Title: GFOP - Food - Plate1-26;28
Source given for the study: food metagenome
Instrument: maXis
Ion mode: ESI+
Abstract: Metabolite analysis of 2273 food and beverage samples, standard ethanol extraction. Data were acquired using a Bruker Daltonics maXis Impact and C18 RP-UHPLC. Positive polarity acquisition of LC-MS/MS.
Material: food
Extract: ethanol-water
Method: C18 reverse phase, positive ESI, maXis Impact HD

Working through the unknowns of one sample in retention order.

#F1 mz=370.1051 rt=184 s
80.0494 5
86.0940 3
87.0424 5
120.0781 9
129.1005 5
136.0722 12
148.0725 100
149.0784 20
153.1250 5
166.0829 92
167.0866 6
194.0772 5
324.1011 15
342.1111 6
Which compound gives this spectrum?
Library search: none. Ranked ion formulas (unconfirmed): C15H20N3O6S+, score 0.64. If right, neutral C15H19N3O6S, [M+H]+. If C15H20N3O6S+: fragment formulas: 342.1111 C14H20N3O5S+, 324.1011 C14H18N3O4S+, 194.0772 C5H12N3O5+, 166.0829 C4H12N3O4+, 148.0725 C4H10N3O3+, 136.0722 C3H10N3O3+, 129.1005 C6H13N2O+, 80.0494 C5H6N+. Precursor loses CH2O2 to 324.1011.

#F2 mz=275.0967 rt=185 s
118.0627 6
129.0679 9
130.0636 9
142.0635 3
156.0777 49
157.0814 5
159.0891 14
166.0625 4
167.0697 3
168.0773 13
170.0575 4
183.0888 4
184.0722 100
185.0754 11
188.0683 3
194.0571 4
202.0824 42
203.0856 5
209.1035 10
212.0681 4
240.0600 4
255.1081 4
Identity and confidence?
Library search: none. Ranked ion formulas (unconfirmed): C9H15N4O6+, score 0.56. If right, neutral C9H14N4O6, [M+H]+. If C9H15N4O6+: assigned ions: 212.0681 C8H10N3O4+, 202.0824 C7H12N3O4+, 194.0571 C8H8N3O3+, 184.0722 C7H10N3O3+, 183.0888 C7H11N4O2+, 168.0773 C7H10N3O2+.

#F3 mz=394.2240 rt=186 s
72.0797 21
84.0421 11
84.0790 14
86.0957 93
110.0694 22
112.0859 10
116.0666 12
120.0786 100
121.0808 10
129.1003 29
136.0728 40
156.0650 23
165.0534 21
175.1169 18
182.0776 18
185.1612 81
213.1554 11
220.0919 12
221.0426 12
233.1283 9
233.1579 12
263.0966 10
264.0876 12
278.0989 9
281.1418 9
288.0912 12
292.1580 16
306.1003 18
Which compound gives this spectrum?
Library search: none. Formula: undetermined. Low-mass fragments fit 86.0957 C5H12N+, 84.0790 C5H10N+, 72.0797 C4H10N+. Commonly read as 86.0957 (leucine or isoleucine immonium), though other structures fit.

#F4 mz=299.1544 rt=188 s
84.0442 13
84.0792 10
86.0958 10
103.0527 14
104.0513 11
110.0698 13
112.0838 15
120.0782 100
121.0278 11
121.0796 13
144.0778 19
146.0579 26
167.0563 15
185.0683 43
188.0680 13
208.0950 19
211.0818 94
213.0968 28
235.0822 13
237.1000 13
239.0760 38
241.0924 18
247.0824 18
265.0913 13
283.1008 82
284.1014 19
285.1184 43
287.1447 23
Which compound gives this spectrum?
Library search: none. Formula: undetermined. Low-mass fragments fit 86.0958 C5H12N+, 84.0792 C5H10N+.

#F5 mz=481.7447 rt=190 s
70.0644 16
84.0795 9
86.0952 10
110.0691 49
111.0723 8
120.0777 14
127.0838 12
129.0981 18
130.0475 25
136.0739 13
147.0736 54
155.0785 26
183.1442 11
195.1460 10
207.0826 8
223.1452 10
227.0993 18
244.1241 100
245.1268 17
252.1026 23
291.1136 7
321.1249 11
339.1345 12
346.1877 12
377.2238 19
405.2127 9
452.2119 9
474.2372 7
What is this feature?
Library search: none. Formula: undetermined. Low-mass fragments fit 86.0952 C5H12N+, 84.0795 C5H10N+, 70.0644 C4H8N+. Commonly read as 70.0644 (proline immonium), though other structures fit.

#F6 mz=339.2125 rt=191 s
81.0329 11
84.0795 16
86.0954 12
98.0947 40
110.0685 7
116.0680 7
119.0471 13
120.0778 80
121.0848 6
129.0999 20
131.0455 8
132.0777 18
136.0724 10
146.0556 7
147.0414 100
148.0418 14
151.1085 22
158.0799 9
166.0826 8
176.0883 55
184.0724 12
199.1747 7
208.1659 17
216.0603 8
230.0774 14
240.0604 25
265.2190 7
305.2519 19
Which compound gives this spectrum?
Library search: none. Formula: undetermined. Low-mass fragments fit 121.0848 C5H13O3+, 98.0947 C6H12N+, 86.0954 C5H12N+, 84.0795 C5H10N+. Commonly read as 84.0795 (lysine or pipecolate immonium), though other structures fit.

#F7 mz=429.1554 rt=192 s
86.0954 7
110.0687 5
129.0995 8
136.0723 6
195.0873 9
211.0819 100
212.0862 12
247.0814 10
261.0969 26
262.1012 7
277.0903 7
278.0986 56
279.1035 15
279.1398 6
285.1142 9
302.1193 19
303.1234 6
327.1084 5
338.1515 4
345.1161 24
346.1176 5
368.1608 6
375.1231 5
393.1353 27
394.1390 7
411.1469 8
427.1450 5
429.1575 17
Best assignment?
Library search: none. Formula: undetermined. Precursor loses 2 H2O to 393.1353. Low-mass fragments fit 86.0954 C5H12N+.

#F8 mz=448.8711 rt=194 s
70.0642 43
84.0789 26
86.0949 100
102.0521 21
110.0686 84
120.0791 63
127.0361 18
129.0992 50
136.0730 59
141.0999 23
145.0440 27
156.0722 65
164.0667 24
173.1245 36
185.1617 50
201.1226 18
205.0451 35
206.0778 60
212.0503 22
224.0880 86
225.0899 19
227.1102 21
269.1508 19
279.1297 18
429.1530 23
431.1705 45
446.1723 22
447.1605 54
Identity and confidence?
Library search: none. Formula: undetermined. Low-mass fragments fit 86.0949 C5H12N+, 84.0789 C5H10N+, 70.0642 C4H8N+. Commonly read as 86.0949 (leucine or isoleucine immonium), 84.0789 (lysine or pipecolate immonium), 70.0642 (proline immonium), though other structures fit.

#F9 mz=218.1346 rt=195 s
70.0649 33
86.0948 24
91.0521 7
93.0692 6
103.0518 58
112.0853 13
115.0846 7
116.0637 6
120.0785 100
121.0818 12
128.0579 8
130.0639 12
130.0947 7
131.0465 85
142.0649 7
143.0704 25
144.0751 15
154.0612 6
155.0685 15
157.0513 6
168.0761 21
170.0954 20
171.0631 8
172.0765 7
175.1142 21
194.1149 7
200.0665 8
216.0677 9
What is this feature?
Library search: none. Formula: undetermined. Precursor loses C5H8O4 to 86.0948. Low-mass fragments fit 144.0751 C5H10N3O2+, 86.0948 C5H12N+. Commonly read as 86.0948 (leucine or isoleucine immonium), though other structures fit.

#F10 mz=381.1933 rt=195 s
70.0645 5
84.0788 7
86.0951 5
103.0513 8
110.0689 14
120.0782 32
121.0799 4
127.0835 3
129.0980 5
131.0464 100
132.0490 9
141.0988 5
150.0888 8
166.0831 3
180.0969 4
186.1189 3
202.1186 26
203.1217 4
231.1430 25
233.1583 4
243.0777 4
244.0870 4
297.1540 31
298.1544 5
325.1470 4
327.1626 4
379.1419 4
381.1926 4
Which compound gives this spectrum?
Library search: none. Formula: undetermined. Low-mass fragments fit 86.0951 C5H12N+, 70.0645 C4H8N+.

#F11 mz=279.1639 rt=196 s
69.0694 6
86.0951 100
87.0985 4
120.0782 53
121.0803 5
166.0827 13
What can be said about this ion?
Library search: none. Ranked ion formulas (unconfirmed): C10H23N4O5+, score 0.16. Low-mass fragments fit 86.0951 C5H12N+, 69.0694 C5H9+. Commonly read as 86.0951 (leucine or isoleucine immonium), though other structures fit.

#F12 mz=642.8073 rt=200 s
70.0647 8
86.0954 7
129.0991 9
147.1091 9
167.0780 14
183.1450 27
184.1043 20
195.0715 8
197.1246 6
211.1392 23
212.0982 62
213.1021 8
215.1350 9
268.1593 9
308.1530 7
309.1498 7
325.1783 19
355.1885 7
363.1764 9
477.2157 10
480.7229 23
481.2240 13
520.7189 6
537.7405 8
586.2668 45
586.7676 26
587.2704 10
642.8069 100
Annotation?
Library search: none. Formula: undetermined. Low-mass fragments fit 86.0954 C5H12N+, 70.0647 C4H8N+.

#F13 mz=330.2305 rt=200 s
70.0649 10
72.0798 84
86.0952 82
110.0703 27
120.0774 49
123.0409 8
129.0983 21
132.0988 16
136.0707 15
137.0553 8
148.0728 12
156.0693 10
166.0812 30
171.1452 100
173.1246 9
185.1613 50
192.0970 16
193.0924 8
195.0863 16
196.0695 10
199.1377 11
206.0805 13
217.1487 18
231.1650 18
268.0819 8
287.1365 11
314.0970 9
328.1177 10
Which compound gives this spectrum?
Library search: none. Formula: undetermined. Low-mass fragments fit 86.0952 C5H12N+, 72.0798 C4H10N+, 70.0649 C4H8N+. Commonly read as 86.0952 (leucine or isoleucine immonium), though other structures fit.

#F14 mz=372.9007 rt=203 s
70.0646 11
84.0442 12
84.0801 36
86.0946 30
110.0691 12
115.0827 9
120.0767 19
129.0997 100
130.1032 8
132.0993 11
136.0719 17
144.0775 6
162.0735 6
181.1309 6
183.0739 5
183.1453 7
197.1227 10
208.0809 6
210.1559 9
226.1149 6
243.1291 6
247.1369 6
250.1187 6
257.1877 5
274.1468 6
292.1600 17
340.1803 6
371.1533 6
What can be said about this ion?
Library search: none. Formula: undetermined. Low-mass fragments fit 86.0946 C5H12N+, 84.0801 C5H10N+, 70.0646 C4H8N+. Commonly read as 86.0946 (leucine or isoleucine immonium), 84.0801 (lysine or pipecolate immonium), though other structures fit.

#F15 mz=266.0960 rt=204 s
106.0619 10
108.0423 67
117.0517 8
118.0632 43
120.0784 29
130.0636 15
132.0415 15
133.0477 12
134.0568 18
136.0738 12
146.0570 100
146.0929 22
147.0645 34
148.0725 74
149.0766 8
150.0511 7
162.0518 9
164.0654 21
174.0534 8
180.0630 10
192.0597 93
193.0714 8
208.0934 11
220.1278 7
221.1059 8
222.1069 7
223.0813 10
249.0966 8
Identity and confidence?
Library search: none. Formula: undetermined. Precursor loses C5H8O4 to 134.0568.
